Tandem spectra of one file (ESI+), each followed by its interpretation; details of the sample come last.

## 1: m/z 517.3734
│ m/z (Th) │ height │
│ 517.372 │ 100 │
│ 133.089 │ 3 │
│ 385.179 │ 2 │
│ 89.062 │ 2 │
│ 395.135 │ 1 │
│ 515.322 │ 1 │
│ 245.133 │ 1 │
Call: Tentative composition C26H54NaO8+. This scan alone may not settle the call. Retention 7.2 min.

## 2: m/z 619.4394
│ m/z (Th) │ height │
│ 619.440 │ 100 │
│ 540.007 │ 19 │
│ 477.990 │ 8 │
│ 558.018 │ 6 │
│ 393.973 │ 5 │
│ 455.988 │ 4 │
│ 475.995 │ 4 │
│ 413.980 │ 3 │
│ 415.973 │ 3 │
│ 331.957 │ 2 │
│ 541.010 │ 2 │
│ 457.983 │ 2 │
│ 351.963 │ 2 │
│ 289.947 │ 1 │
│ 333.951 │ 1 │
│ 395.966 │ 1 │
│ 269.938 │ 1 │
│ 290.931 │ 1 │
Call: Tentative composition C31H64NaO10+. This ion alone may not settle the call. Retention 7.2 min.

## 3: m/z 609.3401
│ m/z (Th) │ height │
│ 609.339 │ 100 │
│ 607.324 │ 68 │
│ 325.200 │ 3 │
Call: Tentative composition C34H50NaO8+. Retention 7.5 min.

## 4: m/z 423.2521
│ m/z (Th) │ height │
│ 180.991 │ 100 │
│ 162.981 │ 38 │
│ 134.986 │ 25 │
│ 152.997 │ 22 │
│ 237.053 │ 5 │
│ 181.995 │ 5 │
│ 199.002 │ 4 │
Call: Tentatively dibutyl 2-dibutoxyphosphorylbutanedioate, CCCCOC(=O)CC(C(=O)OCCCC)P(=O)(OCCCC)OCCCC (C20H39O7P, [M+H]+). Confidence 0.64. Retention 7.5 min.
Ranked candidates for C20H39O7P [M+H]+: dibutyl 2-dibutoxyphosphorylbutanedioate, CCCCOC(=O)CC(C(=O)OCCCC)P(=O)(OCCCC)OCCCC, p=64% | not listed, p=36%
Peak assignments: 237.053 = C8H14O6P+ | 180.991 = C4H6O6P+ | 162.981 = C4H4O5P+ | 152.997 = C3H6O5P+ | 134.986 = C3H4O4P+

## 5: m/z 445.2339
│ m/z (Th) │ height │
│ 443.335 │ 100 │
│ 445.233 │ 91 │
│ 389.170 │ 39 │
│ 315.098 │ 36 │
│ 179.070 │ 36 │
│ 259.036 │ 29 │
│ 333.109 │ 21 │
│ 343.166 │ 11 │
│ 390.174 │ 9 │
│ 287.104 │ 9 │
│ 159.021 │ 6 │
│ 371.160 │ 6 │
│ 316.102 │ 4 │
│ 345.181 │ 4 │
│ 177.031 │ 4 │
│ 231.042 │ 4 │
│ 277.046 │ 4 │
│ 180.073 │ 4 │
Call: Tentative composition C20H39NaO7P+. Confidence 0.90. Retention 7.5 min.
Peak assignments: 445.233 = precursor | 389.170 = C16H31NaO7P+ (C4H8 lost) | 371.160 = C16H29NaO6P+ (C4H10O lost) | 333.109 = C12H23NaO7P+ | 315.098 = C12H21NaO6P+ | 287.104 = C11H21NaO5P+ | 277.046 = C8H15NaO7P+ | 259.036 = C8H13NaO6P+

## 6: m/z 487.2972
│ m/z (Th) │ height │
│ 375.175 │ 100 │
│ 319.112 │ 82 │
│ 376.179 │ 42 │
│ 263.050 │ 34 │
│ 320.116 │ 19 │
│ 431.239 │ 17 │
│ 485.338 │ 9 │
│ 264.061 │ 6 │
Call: Tentatively CC(C)(C)c1cc2c(c(C(C)(C)C)c1)OP(=O)(O)Oc1c(cc(C(C)(C)C)cc1C(C)(C)C)C2 (C29H43O4P, [M+H]+). Confidence 0.52. Retention 7.9 min.
Ranked candidates for C29H43O4P [M+H]+: CC(C)(C)c1cc2c(c(C(C)(C)C)c1)OP(=O)(O)Oc1c(cc(C(C)(C)C)cc1C(C)(C)C)C2, p=52% | CC(C)(C)c1ccc2c(C(C)(C)C)c1Cc1c(C(C)(C)C)ccc(c1C(C)(C)C)OP(=O)(O)O2, p=4% | COP1(=O)Oc2c(cc(C(C)(C)C)cc2C(C)(C)C)-c2cc(C(C)(C)C)cc(C(C)(C)C)c2O1, p=4% | CC(C)(C)c1cc2c(c(C(C)(C)C)c1)Cc1c(cc(C(C)(C)C)cc1C(C)(C)C)OP(=O)(O)O2, p=4% | not listed, p=36%
Peak assignments: 431.239 = C25H36O4P+ (C4H8 lost) | 375.175 = C21H28O4P+ | 319.112 = C17H20O4P+

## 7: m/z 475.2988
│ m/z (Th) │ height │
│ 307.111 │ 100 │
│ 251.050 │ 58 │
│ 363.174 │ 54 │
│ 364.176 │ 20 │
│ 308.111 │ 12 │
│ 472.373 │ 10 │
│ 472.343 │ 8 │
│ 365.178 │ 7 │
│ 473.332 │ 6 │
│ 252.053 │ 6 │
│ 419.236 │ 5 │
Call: Ion C28H44O4P+, likely [M+H]+ of C28H43O4P; structure open. Confidence 0.89. Retention 8.0 min.
Ranked candidates for C28H43O4P [M+H]+: bis(2,4-ditert-butylphenyl) hydrogen phosphate, CC(C)(C)c1ccc(OP(=O)(O)Oc2ccc(C(C)(C)C)cc2C(C)(C)C)c(C(C)(C)C)c1, p=30% | bis(2,6-ditert-butylphenyl) hydrogen phosphate, CC(C)(C)c1cccc(C(C)(C)C)c1OP(=O)(O)Oc1c(C(C)(C)C)cccc1C(C)(C)C, p=7% | CC(C)(C)CC(C)(C)c1ccc(OP(=O)(O)Oc2ccc(C(C)(C)CC(C)(C)C)cc2)cc1, p=4% | bis(3,5-ditert-butylphenyl) hydrogen phosphate, CC(C)(C)c1cc(OP(=O)(O)Oc2cc(C(C)(C)C)cc(C(C)(C)C)c2)cc(C(C)(C)C)c1, p=3% | not listed, p=56%
Peak assignments: 419.236 = C24H36O4P+ (C4H8 lost) | 363.174 = C20H28O4P+ | 307.111 = C16H20O4P+

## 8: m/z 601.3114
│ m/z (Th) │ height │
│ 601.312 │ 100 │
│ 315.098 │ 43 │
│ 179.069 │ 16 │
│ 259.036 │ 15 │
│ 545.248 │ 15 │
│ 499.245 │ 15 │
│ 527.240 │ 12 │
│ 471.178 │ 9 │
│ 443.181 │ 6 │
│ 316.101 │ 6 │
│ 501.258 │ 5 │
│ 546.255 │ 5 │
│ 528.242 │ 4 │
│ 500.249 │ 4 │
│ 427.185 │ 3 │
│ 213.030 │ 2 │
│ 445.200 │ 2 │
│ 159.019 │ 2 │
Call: Ion C28H51NaO10P+, likely [M+Na]+ of C28H51O10P; structure open. Confidence 0.85. Retention 8.3 min.
Peak assignments: 601.312 = precursor | 545.248 = C24H43NaO10P+ (C4H8 lost) | 527.240 = C24H41NaO9P+ (C4H10O lost) | 471.178 = C20H33NaO9P+ | 443.181 = C19H33NaO8P+ | 427.185 = C19H33NaO7P+ | 159.019 = C4H9NaO3P+

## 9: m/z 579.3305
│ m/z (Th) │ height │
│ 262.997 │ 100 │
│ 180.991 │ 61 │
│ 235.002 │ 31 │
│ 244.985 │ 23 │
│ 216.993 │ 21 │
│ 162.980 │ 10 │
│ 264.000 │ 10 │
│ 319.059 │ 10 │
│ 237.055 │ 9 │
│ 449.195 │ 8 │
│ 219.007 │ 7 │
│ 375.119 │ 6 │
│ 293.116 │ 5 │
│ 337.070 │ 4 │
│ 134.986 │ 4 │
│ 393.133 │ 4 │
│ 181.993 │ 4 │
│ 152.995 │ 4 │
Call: Ion C28H52O10P+, likely [M+H]+ of C28H51O10P; structure open. This scan alone may not settle the call. Confidence 0.80. Retention 8.3 min.
Ranked candidates for C28H51O10P [M+H]+: CCCCOC(=O)CC(C(=O)OCCCC)P(=O)(OCCCC)C(CC(=O)OCCCC)C(=O)OCCCC (in silico), p=13% | not listed, p=87%
Peak assignments: 449.195 = C20H34O9P+ | 393.133 = C16H26O9P+ | 337.070 = C12H18O9P+ | 244.985 = C8H6O7P+ | 180.991 = C4H6O6P+ | 162.980 = C4H4O5P+ | 134.986 = C3H4O4P+

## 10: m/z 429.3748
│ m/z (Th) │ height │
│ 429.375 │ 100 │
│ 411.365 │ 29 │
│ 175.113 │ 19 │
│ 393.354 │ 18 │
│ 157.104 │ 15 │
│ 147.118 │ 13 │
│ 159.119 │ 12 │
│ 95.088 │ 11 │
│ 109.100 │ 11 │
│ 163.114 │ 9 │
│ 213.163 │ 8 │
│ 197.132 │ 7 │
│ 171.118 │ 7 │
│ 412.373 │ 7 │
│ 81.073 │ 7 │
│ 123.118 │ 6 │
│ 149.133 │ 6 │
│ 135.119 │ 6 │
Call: Ion C29H49O2+, likely [M+H]+ of C29H48O2; structure open. Confidence 0.80. Retention 9.4 min.
Ranked candidates for C29H48O2 [M+H]+: CCC(CCC(C)C1CCC2C3C(=O)C=C4CC(O)CCC4(C)C3CCC12C)C(C)C, p=23% | Stigmastane-3,6-dione, CCC(CCC(C)C1CCC2C3CC(=O)C4CC(=O)CCC4(C)C3CCC12C)C(C)C, p=6% | CCC(CCC(C)C1CCC2C3C(C=O)=C4CC(O)CCC4(C)C3CCC12C)C(C)C, p=6% | not listed, p=65%
Peak assignments: 429.375 = precursor | 411.365 = C29H47O+ (H2O lost) | 393.354 = C29H45+ (2 H2O lost) | 213.163 = C16H21+ | 197.132 = C15H17+ | 175.113 = C12H15O+ | 171.118 = C13H15+ | 163.114 = C11H15O+ | 149.133 = C11H17+ | 147.118 = C11H15+ | 123.118 = C9H15+ | 109.100 = C8H13+

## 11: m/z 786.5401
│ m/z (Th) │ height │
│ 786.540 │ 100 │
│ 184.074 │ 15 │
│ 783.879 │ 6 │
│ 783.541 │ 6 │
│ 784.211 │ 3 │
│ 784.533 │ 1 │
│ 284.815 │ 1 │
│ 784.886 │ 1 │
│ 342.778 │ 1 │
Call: Tentative composition C44H78NNaO7P+. This ion alone may not settle the call. Retention 9.6 min.

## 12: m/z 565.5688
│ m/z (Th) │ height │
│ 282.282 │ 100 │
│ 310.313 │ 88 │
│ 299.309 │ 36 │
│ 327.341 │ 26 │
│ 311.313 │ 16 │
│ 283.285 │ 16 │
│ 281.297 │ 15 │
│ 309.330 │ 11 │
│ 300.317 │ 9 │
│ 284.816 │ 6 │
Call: [M+H]+ of C36H72N2O2; probably N-[2-(hexadecanoylamino)ethyl]octadecanamide, CCCCCCCCCCCCCCCCCC(=O)NCCNC(=O)CCCCCCCCCCCCCCC or a near isomer. Class: Fatty Acyls. Confidence 0.73. Retention 9.7 min.
Ranked candidates for C36H72N2O2 [M+H]+: N-[2-(hexadecanoylamino)ethyl]octadecanamide, CCCCCCCCCCCCCCCCCC(=O)NCCNC(=O)CCCCCCCCCCCCCCC, p=73% | not listed, p=27%
Peak assignments: 327.341 = C20H43N2O+ | 310.313 = C20H40NO+ | 309.330 = C20H41N2+ | 299.309 = C18H39N2O+ | 282.282 = C18H36NO+ | 281.297 = C18H37N2+

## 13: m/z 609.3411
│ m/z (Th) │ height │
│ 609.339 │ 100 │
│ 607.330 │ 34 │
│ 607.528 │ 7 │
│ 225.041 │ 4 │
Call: Tentative composition C34H50NaO8+. This scan alone may not settle the call. Retention 10.2 min.

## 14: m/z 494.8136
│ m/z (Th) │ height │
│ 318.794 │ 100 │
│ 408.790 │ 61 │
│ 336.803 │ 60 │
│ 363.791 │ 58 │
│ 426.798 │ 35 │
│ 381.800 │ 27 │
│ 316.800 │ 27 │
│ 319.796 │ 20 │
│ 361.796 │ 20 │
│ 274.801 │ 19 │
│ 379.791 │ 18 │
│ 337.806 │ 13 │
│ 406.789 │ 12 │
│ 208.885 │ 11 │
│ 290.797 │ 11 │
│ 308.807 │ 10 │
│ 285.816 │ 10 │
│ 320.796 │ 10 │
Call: Reads as inorganic or metal-containing ion. Confidence 0.80. Retention 10.4 min.

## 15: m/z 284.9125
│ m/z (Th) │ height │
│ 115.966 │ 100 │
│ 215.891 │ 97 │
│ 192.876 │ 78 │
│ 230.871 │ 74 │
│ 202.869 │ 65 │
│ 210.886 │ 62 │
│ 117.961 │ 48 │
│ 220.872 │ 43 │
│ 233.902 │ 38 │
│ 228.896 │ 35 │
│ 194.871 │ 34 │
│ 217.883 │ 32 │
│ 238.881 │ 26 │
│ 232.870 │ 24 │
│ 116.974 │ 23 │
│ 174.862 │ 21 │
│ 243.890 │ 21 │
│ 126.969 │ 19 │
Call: Reads as inorganic or metal-containing ion. Confidence 0.80. Retention 10.5 min.

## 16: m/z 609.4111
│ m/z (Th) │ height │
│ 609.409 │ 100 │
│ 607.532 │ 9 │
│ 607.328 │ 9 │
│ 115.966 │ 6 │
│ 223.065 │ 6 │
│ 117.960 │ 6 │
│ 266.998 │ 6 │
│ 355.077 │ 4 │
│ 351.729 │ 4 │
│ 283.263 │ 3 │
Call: Reads as siloxane background ion. This scan alone may not settle the call. Confidence 0.93. Retention 10.6 min.

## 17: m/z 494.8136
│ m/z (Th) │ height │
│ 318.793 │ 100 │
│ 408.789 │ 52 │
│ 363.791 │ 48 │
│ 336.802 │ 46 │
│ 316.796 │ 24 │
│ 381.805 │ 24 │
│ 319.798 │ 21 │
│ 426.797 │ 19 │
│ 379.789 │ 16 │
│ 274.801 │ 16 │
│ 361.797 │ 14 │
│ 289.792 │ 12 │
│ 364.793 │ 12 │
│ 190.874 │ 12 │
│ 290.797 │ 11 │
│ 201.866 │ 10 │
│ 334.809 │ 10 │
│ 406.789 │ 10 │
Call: Reads as inorganic or metal-containing ion. Confidence 0.80. Retention 10.9 min.

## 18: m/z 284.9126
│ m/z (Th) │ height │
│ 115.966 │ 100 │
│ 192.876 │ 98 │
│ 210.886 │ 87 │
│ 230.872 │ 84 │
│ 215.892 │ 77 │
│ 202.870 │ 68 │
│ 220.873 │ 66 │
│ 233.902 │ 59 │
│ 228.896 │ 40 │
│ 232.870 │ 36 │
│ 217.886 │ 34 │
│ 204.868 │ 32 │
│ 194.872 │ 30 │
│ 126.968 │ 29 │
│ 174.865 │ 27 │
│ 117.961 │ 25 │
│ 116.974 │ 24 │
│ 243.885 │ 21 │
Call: Reads as inorganic or metal-containing ion. Confidence 0.80. Retention 11.0 min.

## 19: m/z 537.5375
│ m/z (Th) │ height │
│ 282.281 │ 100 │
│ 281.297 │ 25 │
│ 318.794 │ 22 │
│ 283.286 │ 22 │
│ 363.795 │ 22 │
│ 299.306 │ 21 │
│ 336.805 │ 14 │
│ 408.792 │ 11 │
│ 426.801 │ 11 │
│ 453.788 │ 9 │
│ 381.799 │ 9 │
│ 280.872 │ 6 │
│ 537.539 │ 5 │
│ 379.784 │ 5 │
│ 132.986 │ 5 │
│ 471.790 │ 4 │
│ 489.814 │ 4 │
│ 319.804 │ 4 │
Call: Tentatively N-[2-(hexadecanoylamino)ethyl]hexadecanamide, CCCCCCCCCCCCCCCC(=O)NCCNC(=O)CCCCCCCCCCCCCCC or a related isomer (C34H68N2O2, [M+H]+). Confidence 0.65. Retention 11.4 min.
Ranked candidates for C34H68N2O2 [M+H]+: N-[2-(hexadecanoylamino)ethyl]hexadecanamide, CCCCCCCCCCCCCCCC(=O)NCCNC(=O)CCCCCCCCCCCCCCC, p=65% | not listed, p=35%
Peak assignments: 537.539 = precursor | 299.306 = C18H39N2O+ | 282.281 = C18H36NO+ | 281.297 = C18H37N2+

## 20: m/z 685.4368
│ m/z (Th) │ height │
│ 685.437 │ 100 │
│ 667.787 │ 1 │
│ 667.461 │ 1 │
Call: Ion formula C42H63NaO4P+; adduct and structure open. This ion alone may not settle the call. Retention 11.5 min.

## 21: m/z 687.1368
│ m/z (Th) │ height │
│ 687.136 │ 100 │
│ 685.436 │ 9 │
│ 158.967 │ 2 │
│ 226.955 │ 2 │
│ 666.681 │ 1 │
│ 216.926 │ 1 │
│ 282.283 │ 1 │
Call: Reads as inorganic or metal-containing ion. This scan alone may not settle the call. Confidence 0.72. Retention 11.7 min.

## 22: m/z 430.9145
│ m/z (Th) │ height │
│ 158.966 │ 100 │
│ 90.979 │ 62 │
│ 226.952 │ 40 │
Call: Reads as inorganic or metal-containing ion. Confidence 0.80. Retention 12.1 min.

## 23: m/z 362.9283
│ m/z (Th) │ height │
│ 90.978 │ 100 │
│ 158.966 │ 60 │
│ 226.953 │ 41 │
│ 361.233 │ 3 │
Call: Reads as inorganic or metal-containing ion. Confidence 0.80. Retention 12.1 min.

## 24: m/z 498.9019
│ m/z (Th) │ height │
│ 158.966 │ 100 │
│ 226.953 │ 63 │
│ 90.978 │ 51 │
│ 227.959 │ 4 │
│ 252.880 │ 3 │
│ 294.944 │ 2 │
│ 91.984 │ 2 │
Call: Likely salt cluster ion: C7H3O10F6Na6+. Confidence 0.96. Retention 12.1 min.

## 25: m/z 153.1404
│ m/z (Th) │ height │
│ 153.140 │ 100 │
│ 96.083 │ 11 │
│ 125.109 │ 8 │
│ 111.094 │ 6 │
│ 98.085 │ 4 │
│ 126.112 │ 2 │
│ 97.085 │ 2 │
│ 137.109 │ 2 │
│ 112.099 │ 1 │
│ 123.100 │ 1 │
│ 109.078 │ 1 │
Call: Ion formula C9H17N2+; adduct and structure open. Class: Azepanes. Confidence 1.00. Retention 12.2 min.
Peak assignments: 153.140 = precursor | 137.109 = C8H13N2+ (CH4 lost) | 125.109 = C7H13N2+ (C2H4 lost) | 111.094 = C6H11N2+ (C3H6 lost)

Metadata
Source: Homo sapiens
Mass spectrometer: maXis
Run details: material: vaginal swab; treatment: after probiotic supplement; clinical group: pregnant; method: C18 RP-UHPLC, positive, Bruker maXis Impact
Study: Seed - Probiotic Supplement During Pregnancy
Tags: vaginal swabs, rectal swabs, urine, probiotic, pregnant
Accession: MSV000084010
